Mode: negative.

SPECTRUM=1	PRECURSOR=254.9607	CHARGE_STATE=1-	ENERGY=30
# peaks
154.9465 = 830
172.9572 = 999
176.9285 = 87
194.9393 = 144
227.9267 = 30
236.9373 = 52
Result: Likely inorganic or metal-containing ion. The spectrum may be mixed. Elutes at 1096 s.

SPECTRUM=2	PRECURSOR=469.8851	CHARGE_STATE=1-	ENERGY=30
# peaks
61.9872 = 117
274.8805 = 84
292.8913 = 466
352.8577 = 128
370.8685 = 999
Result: Likely inorganic or metal-containing ion. Elutes at 1097 s.

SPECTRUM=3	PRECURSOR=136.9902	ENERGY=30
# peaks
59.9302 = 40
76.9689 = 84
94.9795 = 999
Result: Best ion formula, uncertain: C3H5O4S-. Elutes at 1097 s.
Peak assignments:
  76.9689 = CHO2S- loss of C2H4O2
  94.9795 = CH3O3S- loss of C2H2O

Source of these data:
Source: Mus musculus
MS platform: Thermo Q Exactive HF-X Orbitrap
Study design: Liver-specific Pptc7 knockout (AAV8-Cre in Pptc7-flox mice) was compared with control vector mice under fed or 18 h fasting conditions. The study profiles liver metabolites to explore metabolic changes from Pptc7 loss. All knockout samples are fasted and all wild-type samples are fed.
Method: HILIC negative mode
Material: Liver
Treatment: fasting 18 h
Genotype: hepatic Pptc7 knockout
Extract: acetonitrile/methanol/water 4/4/2
Dataset: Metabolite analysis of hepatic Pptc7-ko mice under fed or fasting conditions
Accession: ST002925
